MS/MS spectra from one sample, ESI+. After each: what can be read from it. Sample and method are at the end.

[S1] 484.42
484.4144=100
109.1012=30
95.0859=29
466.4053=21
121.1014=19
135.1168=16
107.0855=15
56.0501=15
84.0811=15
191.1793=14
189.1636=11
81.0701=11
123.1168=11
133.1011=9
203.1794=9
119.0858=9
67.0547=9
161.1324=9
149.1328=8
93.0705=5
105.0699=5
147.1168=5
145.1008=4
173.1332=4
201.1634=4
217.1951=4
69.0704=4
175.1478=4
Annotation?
By mass alone: 119.0858 C9H11+, 109.1012 C8H13+, 107.0855 C8H11+, 105.0699 C8H9+, 95.0859 C7H11+, 93.0705 C7H9+, 84.0811 C5H10N+, 81.0701 C6H9+, 69.0704 C5H9+, 67.0547 C5H7+, 56.0501 C3H6N+. Often a marker: 84.0811 (lysine or pipecolate immonium); isomers are possible. No formula scored well. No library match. Retention 9.2 min.

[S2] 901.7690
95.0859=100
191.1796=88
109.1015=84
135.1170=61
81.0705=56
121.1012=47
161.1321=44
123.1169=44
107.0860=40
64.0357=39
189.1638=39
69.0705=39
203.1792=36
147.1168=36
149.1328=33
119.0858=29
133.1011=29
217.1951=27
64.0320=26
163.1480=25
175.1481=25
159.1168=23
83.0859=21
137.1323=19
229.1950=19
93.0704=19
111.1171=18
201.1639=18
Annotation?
By mass alone: 163.1480 C12H19+, 137.1323 C10H17+, 119.0858 C9H11+, 111.1171 C8H15+, 109.1015 C8H13+, 107.0860 C8H11+, 95.0859 C7H11+, 93.0704 C7H9+, 83.0859 C6H11+, 81.0705 C6H9+, 69.0705 C5H9+. No formula scored well. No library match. Retention 10.4 min.

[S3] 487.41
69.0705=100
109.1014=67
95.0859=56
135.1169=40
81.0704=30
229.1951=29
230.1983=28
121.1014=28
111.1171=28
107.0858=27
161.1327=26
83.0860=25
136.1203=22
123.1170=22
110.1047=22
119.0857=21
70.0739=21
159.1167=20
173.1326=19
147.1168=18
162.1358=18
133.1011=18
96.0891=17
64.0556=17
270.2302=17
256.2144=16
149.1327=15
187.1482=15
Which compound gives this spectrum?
By mass alone: 119.0857 C9H11+, 111.1171 C8H15+, 109.1014 C8H13+, 107.0858 C8H11+, 95.0859 C7H11+, 83.0860 C6H11+, 81.0704 C6H9+, 69.0705 C5H9+. No formula scored well. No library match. Retention 7.8 min.

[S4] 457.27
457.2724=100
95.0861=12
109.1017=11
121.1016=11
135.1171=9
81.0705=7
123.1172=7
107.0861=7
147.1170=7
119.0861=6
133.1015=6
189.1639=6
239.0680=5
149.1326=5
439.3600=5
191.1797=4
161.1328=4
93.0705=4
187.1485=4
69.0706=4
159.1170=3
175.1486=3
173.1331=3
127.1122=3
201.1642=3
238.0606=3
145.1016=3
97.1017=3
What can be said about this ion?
By mass alone: 127.1122 C8H15O+, 119.0861 C9H11+, 109.1017 C8H13+, 107.0861 C8H11+, 97.1017 C7H13+, 95.0861 C7H11+, 93.0705 C7H9+, 81.0705 C6H9+, 69.0706 C5H9+. No formula scored well. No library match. Retention 7.9 min.

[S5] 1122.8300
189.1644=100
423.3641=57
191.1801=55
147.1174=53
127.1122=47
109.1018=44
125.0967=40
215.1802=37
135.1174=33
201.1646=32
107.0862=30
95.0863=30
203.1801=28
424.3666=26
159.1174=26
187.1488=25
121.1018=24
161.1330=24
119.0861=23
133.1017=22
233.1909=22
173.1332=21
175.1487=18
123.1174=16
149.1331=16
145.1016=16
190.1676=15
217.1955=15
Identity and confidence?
By mass alone: 127.1122 C8H15O+, 125.0967 C8H13O+, 119.0861 C9H11+, 109.1018 C8H13+, 107.0862 C8H11+, 95.0863 C7H11+. No formula scored well. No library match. Retention 8.0 min.

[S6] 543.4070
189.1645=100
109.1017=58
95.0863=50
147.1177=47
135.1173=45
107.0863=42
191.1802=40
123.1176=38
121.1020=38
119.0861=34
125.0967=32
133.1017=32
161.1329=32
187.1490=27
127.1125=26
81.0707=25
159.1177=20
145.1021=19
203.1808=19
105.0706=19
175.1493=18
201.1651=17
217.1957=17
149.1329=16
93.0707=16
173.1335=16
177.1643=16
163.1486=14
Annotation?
By mass alone: 163.1486 C12H19+, 127.1125 C8H15O+, 125.0967 C8H13O+, 119.0861 C9H11+, 109.1017 C8H13+, 107.0863 C8H11+, 105.0706 C8H9+, 95.0863 C7H11+, 93.0707 C7H9+, 81.0707 C6H9+. No formula scored well. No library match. Retention 8.0 min.

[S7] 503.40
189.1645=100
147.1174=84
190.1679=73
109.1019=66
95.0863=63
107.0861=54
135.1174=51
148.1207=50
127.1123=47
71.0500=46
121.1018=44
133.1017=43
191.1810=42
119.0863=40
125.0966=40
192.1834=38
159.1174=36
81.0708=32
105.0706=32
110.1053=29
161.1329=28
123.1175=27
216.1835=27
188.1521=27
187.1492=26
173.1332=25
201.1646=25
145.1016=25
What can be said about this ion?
By mass alone: 127.1123 C8H15O+, 125.0966 C8H13O+, 119.0863 C9H11+, 109.1019 C8H13+, 107.0861 C8H11+, 105.0706 C8H9+, 95.0863 C7H11+, 81.0708 C6H9+, 71.0500 C4H7O+. No formula scored well. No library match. Retention 8.0 min.

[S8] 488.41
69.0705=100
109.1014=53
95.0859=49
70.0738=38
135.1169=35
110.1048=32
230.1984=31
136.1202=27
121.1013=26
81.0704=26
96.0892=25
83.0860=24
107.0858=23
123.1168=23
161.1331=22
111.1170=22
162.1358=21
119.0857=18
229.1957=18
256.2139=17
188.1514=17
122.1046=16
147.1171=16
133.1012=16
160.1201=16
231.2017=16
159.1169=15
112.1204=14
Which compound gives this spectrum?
By mass alone: 119.0857 C9H11+, 111.1170 C8H15+, 109.1014 C8H13+, 107.0858 C8H11+, 95.0859 C7H11+, 83.0860 C6H11+, 81.0704 C6H9+, 69.0705 C5H9+. No formula scored well. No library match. Retention 7.7 min.

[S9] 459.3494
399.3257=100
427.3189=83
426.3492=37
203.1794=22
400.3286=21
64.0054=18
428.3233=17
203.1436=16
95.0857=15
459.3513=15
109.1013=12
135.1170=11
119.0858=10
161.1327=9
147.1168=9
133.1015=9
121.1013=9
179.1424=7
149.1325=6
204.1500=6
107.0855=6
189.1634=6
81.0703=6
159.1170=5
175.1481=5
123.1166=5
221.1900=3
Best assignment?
By mass alone: 119.0858 C9H11+, 109.1013 C8H13+, 107.0855 C8H11+, 95.0857 C7H11+, 81.0703 C6H9+. No formula scored well. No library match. Retention 8.6 min.

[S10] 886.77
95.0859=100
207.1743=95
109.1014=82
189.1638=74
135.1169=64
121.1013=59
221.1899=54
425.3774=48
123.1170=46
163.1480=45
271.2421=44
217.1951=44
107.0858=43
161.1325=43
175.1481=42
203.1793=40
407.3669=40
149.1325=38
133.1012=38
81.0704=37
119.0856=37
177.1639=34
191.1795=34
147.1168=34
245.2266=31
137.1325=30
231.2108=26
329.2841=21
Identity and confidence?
Ion formula probably C60H101O4+. What was isolated is the M+1 isotope of that ion. Retention 8.2 min.

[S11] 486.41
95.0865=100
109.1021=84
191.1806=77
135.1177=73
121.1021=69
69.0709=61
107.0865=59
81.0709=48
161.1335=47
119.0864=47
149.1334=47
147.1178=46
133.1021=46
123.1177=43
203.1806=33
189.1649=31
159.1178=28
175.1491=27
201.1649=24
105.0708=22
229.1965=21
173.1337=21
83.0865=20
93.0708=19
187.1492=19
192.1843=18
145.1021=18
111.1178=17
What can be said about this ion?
By mass alone: 119.0864 C9H11+, 111.1178 C8H15+, 109.1021 C8H13+, 105.0708 C8H9+, 93.0708 C7H9+. No formula scored well. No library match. Retention 8.0 min.

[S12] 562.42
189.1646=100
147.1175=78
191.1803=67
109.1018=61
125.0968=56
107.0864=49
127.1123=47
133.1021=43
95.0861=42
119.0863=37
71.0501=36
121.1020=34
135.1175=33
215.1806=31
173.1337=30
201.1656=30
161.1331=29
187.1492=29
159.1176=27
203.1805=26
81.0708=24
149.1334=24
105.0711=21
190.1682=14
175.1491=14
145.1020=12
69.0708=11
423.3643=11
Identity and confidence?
By mass alone: 127.1123 C8H15O+, 125.0968 C8H13O+, 119.0863 C9H11+, 109.1018 C8H13+, 107.0864 C8H11+, 95.0861 C7H11+, 81.0708 C6H9+, 71.0501 C4H7O+. No formula scored well. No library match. Retention 8.0 min.

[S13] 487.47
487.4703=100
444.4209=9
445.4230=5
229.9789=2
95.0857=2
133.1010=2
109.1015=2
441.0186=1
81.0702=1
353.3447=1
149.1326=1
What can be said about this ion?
By mass alone: 109.1015 C8H13+, 95.0857 C7H11+, 81.0702 C6H9+. No formula scored well. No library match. Retention 9.8 min.

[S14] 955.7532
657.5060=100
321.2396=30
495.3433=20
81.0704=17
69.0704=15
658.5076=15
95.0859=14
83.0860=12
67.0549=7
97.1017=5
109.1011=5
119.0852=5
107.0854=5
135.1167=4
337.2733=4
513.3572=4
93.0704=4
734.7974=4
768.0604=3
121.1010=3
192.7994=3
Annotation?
By mass alone: 109.1011 C8H13+, 97.1017 C7H13+, 95.0859 C7H11+, 83.0860 C6H11+, 81.0704 C6H9+, 69.0704 C5H9+, 67.0549 C5H7+. No formula scored well. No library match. Retention 10.1 min.

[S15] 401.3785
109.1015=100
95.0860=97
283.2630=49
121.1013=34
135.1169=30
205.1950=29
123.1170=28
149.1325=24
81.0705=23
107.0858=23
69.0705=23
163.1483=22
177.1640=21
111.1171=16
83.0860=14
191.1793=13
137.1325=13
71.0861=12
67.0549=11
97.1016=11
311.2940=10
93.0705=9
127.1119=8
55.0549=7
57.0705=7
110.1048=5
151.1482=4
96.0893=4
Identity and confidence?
By mass alone: 163.1483 C12H19+, 137.1325 C10H17+, 127.1119 C8H15O+, 111.1171 C8H15+, 109.1015 C8H13+, 107.0858 C8H11+, 97.1016 C7H13+, 95.0860 C7H11+, 93.0705 C7H9+, 83.0860 C6H11+, 81.0705 C6H9+, 71.0861 C5H11+, 69.0705 C5H9+, 67.0549 C5H7+, 57.0705 C4H9+, 55.0549 C4H7+. No formula scored well. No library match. Retention 8.4 min.

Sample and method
Source: Euphorbiaceae
Instrument: Q-Exactive Plus
Preparation in this study: Crude EtOAc extracts of plant material; Q-Exactive Plus, data-dependent MS2, positive ionisation mode.
Sample metadata: setting: New Caledonia; method: Q-Exactive Plus, ddMS2, positive mode; extract: ethyl acetate; material: plant crude extract
Study: New Caledonian Euphorbiaceae part1
Accession: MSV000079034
